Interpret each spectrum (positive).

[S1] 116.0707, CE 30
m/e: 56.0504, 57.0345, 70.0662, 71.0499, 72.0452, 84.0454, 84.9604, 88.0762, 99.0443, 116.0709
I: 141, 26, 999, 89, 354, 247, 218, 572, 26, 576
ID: Neutral losses: CO to 88.0762, CH4O to 84.0454, CH2O2 to 70.0662, C2H4O2 to 56.0504. Likely formula C5H9NO2 ([M+H]+, ion C5H10NO2+). (p = 0.77). Retention 186 s.

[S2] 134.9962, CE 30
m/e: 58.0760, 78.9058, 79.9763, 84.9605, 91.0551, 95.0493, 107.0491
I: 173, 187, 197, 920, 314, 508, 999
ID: Formula: undetermined. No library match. Retention 186 s.

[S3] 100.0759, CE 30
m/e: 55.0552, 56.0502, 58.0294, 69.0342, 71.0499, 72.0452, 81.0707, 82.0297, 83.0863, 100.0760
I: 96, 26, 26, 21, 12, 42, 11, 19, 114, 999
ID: Neutral losses: C2H4 to 72.0452, CH5N to 69.0342, C3H6 to 58.0294, CH3NO to 55.0552. Best ion formula, uncertain: C5H10NO+. (p = 0.85). Retention 187 s.

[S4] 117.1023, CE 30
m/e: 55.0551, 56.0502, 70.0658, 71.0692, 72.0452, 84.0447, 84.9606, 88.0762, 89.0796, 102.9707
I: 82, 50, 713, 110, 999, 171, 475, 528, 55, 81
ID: Neutral losses: C2H7N to 72.0452. Likely formula C5H12N2O ([M+H]+, ion C5H13N2O+). (p = 0.90) The spectrum may be mixed. Retention 187 s.
Chance of each structure for C5H12N2O [M+H]+: Tetramethylurea, CN(C)C(=O)N(C)C 0.39 | other 0.61

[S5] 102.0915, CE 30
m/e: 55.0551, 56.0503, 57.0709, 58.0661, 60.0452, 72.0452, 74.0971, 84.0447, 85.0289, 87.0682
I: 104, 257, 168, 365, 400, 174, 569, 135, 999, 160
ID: Neutral losses: CO to 74.0971, C3H6 to 60.0452, CH3NO to 57.0709, C2H6O to 56.0503. Ion formula C5H12NO+; adduct and structure open. (p = 0.93). Retention 188 s.

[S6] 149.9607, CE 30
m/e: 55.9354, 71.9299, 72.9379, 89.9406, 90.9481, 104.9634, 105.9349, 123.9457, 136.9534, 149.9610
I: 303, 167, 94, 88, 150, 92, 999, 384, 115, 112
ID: Reads as inorganic or metal-containing ion. (p = 0.80). Retention 188 s.

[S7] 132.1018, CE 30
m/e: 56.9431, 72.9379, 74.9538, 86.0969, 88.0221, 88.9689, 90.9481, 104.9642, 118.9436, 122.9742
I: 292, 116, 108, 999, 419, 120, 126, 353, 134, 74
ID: Neutral losses: CH2O2 to 86.0969. Ion formula C6H14NO2+; adduct and structure open. Much of the strong signal is not assigned to this ion. Retention 188 s.

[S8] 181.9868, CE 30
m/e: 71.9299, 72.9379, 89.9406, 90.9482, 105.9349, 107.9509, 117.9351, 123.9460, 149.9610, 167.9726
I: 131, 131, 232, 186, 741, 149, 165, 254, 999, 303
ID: Reads as inorganic or metal-containing ion. (p = 0.80). Retention 188 s.

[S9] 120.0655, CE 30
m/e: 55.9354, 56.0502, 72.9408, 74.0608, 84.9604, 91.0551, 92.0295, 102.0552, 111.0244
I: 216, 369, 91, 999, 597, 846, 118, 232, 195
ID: Neutral losses: H2O to 102.0552, CH2O2 to 74.0608, CH2O2 + H2O to 56.0502. Likely threonine, CC(O)C(N)C(=O)O (C4H9NO3, [M+H]+). Retention 188 s.

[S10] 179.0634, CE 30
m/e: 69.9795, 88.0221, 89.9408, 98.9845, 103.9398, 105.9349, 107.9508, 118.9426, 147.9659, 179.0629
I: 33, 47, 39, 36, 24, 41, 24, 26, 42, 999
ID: Reads as inorganic or metal-containing ion. (p = 0.80). Retention 189 s.

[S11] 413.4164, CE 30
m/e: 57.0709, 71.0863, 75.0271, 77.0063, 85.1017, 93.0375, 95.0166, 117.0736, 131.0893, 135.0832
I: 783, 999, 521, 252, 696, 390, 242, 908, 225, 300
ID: Fragments with one fitting formula: 85.1017 C6H13+, 71.0863 C5H11+. Formula: undetermined. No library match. Retention 189 s.

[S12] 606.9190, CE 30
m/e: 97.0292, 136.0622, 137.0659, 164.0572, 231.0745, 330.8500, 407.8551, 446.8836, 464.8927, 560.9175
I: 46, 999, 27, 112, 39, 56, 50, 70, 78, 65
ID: Fragments with one fitting formula: 164.0572 C6H6N5O+, 136.0622 C5H6N5+. Often a marker: 136.0622 (protonated adenine); isomers are possible. Formula: undetermined. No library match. Retention 189 s.

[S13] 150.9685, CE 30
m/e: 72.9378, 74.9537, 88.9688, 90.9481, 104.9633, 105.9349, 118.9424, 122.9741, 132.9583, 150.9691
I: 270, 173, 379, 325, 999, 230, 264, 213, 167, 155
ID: Reads as inorganic or metal-containing ion. (p = 0.80). Retention 190 s.

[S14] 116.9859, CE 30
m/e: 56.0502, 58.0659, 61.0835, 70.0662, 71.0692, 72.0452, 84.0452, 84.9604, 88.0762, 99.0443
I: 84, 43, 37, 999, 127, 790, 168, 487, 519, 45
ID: Neutral losses: CH4O to 84.9604. Formula: undetermined. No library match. Retention 190 s.

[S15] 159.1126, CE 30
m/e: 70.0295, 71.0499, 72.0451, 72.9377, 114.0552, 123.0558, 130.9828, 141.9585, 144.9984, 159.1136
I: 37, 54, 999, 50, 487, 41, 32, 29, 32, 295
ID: Neutral losses: C2H7N to 114.0552. Tentatively N,N-dimethylmorpholine-4-carboxamide, CN(C)C(=O)N1CCOCC1 or a related isomer (C7H14N2O2, [M+H]+). (p = 0.51). Retention 191 s.
Chance of each structure for C7H14N2O2 [M+H]+: N,N-dimethylmorpholine-4-carboxamide, CN(C)C(=O)N1CCOCC1 0.40 | other 0.60

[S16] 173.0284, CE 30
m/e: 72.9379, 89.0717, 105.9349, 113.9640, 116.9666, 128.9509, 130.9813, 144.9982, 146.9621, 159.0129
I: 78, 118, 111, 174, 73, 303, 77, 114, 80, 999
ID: Reads as inorganic or metal-containing ion. (p = 0.80). Retention 191 s.

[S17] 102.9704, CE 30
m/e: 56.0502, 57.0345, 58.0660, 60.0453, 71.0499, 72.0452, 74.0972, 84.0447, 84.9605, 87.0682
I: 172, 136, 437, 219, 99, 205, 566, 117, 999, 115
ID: Neutral losses: H2O to 84.9605. Formula: undetermined. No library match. Retention 191 s.

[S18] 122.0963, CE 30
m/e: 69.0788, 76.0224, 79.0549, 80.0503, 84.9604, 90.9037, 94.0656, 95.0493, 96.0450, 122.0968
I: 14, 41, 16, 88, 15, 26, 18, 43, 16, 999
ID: Neutral losses: C2H4 to 94.0656, C3H6 to 80.0503. Ion formula C8H12N+; adduct and structure open. Retention 192 s.

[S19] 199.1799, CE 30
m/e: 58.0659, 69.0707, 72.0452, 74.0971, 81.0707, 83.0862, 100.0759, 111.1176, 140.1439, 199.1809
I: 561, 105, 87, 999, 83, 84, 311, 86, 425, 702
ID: Best ion formula, uncertain: C11H23N2O+. (p = 0.82). Retention 192 s.

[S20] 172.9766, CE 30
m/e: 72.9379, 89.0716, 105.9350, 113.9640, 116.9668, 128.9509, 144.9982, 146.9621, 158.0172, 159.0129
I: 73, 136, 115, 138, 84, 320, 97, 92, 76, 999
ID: Reads as inorganic or metal-containing ion. (p = 0.80). Retention 192 s.

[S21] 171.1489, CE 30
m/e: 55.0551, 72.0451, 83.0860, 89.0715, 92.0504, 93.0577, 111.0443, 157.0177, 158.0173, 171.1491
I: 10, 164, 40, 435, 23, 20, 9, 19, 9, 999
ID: [M+H]+ of C9H18N2O; best candidate, uncertain: 3-Cyclohexyl-1,1-dimethylurea, CN(C)C(=O)NC1CCCCC1. (p = 0.66). Retention 193 s.
Chance of each structure for C9H18N2O [M+H]+: 3-Cyclohexyl-1,1-dimethylurea, CN(C)C(=O)NC1CCCCC1 0.66 | other 0.34

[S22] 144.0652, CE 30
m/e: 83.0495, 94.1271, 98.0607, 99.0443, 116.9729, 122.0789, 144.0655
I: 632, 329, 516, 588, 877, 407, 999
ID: Neutral losses: CH3NO to 99.0443, CH2O2 to 98.0607. Likely formula C6H9NO3 ([M+H]+, ion C6H10NO3+). (p = 0.74). Retention 193 s.
Chance of each structure: 2-Amino-3-methylpentanedioic acid, CC(CC(=O)O)C(N)C(=O)O as [M+H-H2O]+ 0.18 | 5-methyl-2-oxooxolane-3-carboxamide, CC1CC(C(N)=O)C(=O)O1 as [M+H]+ 0.03 | other 0.79

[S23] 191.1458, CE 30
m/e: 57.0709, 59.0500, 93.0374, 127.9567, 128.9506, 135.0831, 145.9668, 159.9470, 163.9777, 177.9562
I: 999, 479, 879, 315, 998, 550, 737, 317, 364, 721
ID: Neutral losses: C4H8 to 135.0831. Formula: undetermined. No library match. Retention 193 s.

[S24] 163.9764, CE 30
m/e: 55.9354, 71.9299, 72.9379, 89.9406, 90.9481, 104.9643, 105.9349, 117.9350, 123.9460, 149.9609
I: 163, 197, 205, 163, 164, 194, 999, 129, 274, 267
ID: Reads as inorganic or metal-containing ion. (p = 0.80). Retention 194 s.

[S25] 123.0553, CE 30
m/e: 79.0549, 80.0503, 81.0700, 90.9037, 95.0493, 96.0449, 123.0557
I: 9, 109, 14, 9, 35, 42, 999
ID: Neutral losses: HCN to 96.0449, HNCO to 80.0503. [M+H]+ of C6H6N2O; probably Nicotinamide, NC(=O)c1cccnc1 or a near isomer. Class: Pyridines and derivatives. (p = 0.73). Retention 194 s.
Chance of each structure for C6H6N2O [M+H]+: Nicotinamide, NC(=O)c1cccnc1 0.44 | Isonicotinamide, NC(=O)c1ccncc1 0.05 | other 0.51

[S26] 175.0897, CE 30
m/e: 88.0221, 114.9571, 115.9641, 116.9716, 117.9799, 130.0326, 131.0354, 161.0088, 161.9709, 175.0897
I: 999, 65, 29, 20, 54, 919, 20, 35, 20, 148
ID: Neutral losses: C2H7N to 130.0326. Likely formula C7H14N2OS ([M+H]+, ion C7H15N2OS+). (p = 0.89). Retention 195 s.
Chance of each structure for C7H14N2OS [M+H]+: N,N-dimethylmorpholine-4-carbothioamide, CN(C)C(=S)N1CCOCC1 0.37 | other 0.63

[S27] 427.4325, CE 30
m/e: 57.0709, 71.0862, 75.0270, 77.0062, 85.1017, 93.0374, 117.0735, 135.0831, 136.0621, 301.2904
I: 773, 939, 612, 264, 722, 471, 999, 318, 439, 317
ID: Fragments with one fitting formula: 136.0621 C5H6N5+, 85.1017 C6H13+, 71.0862 C5H11+. Often a marker: 136.0621 (protonated adenine); isomers are possible. Formula: undetermined. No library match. Retention 195 s.

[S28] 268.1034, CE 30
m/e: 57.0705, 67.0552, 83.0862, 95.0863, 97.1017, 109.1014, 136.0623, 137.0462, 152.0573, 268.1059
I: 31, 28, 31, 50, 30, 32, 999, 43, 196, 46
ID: Neutral losses: C5H8O4 to 136.0623. [M+H]+ of C10H13N5O4; probably Adenosine, Nc1ncnc2c1ncn2C1OC(CO)C(O)C1O or a near isomer. Class: Purine nucleosides. (p = 0.78). Retention 195 s.
Chance of each structure for C10H13N5O4 [M+H]+: Adenosine, Nc1ncnc2c1ncn2C1OC(CO)C(O)C1O 0.39 | other 0.61

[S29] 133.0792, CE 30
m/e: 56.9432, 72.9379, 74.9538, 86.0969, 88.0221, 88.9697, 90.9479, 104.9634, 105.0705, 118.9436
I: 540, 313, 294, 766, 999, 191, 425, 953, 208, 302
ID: Neutral losses: C2H7N to 88.0221. Best ion formula, uncertain: C5H13N2S+. Much of the strong signal is not assigned to this ion. Retention 195 s.

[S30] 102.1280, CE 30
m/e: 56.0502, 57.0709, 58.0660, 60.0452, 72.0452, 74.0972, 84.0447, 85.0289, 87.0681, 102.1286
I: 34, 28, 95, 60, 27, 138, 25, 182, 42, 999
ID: Neutral losses: C2H4 to 74.0972, C2H7N to 57.0709. Likely formula C6H15N ([M+H]+, ion C6H16N+). Retention 196 s.

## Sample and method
Organism or sample type: Homo sapiens
Mass spectrometer: Agilent 6545 QTOF
Run details: genotype: control (empty vector); material: breast cancer cells; strain: MDA-MB-231; extract: 80% methanol; chromatography: Reversed phase; Agilent InfityLab Poroshell 120 SB-C18 (100 x 2.1mm, 2.7um)
Title: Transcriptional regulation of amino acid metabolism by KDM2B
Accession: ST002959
